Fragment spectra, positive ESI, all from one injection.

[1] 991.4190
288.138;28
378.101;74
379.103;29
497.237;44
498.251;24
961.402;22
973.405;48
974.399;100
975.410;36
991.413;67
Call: Neutral losses: H2O to 973.405, CH2O to 961.402. No formula scored well. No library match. Elutes at 1086 s.

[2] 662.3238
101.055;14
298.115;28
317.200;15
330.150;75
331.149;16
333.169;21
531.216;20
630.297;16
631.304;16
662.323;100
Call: Neutral losses: CH4O to 630.297. No formula scored well. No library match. Elutes at 1084 s.

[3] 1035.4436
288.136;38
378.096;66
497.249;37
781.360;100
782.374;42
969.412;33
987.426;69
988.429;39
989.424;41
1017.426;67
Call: Neutral losses: H2O to 1017.426. No formula scored well. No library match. Elutes at 1093 s.

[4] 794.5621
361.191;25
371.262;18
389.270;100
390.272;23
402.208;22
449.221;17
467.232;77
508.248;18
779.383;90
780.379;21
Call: Tentative composition C48H76NO8+. Another ion of the same compound would help confirm this. Elutes at 1070 s.

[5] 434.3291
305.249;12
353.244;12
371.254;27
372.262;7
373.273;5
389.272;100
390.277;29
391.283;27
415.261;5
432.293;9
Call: Neutral losses: C2H7N to 389.272. Fragment formulas: 391.283 C24H39O4+, 389.272 C24H37O4+, 371.254 C24H35O3+, 353.244 C24H33O2+. Tentative composition C26H44NO4+. Elutes at 1069 s.

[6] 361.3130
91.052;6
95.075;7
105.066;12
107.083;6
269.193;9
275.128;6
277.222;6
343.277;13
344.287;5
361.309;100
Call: Tentative composition C24H41O2+. May be an in-source fragment. Elutes at 1113 s.

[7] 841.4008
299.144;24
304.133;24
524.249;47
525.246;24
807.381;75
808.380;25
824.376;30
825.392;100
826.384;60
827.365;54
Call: Neutral losses: NH3 to 824.376. No formula scored well. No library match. Elutes at 1059 s.

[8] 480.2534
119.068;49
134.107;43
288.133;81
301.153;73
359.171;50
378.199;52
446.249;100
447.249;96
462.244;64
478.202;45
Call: Neutral losses: H2O to 462.244. No formula scored well. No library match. Elutes at 1122 s.

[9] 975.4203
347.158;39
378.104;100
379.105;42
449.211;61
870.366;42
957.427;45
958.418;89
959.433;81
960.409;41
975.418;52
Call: No formula scored well. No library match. Elutes at 1067 s.

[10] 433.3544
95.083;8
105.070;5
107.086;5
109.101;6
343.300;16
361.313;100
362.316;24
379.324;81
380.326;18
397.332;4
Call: Neutral losses: 3 H2O to 379.324. Fragments: 379.324 C24H43O3+, 361.313 C24H41O2+. Likely formula C24H48O6 ([M+H]+, ion C24H49O6+). Likely class: Fatty Acyls. Elutes at 1107 s.

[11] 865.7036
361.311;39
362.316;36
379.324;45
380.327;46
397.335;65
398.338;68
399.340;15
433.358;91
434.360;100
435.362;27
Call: Tentative composition C48H97O12+. Another ion of the same compound would help confirm this. Elutes at 1111 s.

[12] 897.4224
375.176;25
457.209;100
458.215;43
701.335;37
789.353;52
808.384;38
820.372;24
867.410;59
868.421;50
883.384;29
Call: Neutral losses: CH2O to 867.410. No formula scored well. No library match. Elutes at 1077 s.

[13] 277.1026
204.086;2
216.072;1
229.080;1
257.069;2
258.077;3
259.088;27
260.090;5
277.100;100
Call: Tentative formulas, best first: C14H17N2O2S+ 0.27; C16H18ClO2+ 0.08. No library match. Elutes at 1073 s.

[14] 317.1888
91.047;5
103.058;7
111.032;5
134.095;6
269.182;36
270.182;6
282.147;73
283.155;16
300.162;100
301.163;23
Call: Neutral losses: NH3 to 300.162. Assigned ions: 300.162 C18H22NO3+, 282.147 C18H20NO2+, 134.095 C9H12N+. Tentative composition C18H25N2O3+. Elutes at 1111 s.

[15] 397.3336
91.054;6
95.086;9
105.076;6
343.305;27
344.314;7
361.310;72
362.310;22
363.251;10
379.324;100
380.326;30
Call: Neutral losses: H2O to 379.324, 2 H2O to 361.310. Fragments: 379.324 C24H43O3+, 361.310 C24H41O2+, 95.086 C7H11+, 91.054 C7H7+. Likely formula C24H44O4 ([M+H]+, ion C24H45O4+). Elutes at 1107 s.
Chance of each structure for C24H44O4 [M+H]+: Rickiol E2, CC(O)CC1CC(O)CCCCCCCCCCCCCCCC=CC(=O)O1 (0.10); Rickiol E3, CC1CC(O)CC(O)CCCCCCCCCCCCCCCC=CC(=O)O1 (0.06); Rickiol E, CC(O)CC(O)CC1CCCCCCCCCCCCCCCC=CC(=O)O1 (0.05); none of these (0.79)

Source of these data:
Organism or sample type: Micromonospora aurantiaca
Instrument: micrOTOF-Q II
Study design: Marine bacterial isolates were grown in A1 liquid medium and extracted with ethyl acetate for molecular networking. The runs cover different isolates plus a medium control.
Preparation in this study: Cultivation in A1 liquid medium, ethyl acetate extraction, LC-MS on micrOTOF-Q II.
Material: culture extract
Medium: A1 liquid medium
Extract: ethyl acetate
Study: Dataset Creation from GNPS Molcular Networking - LOTE03
Accession: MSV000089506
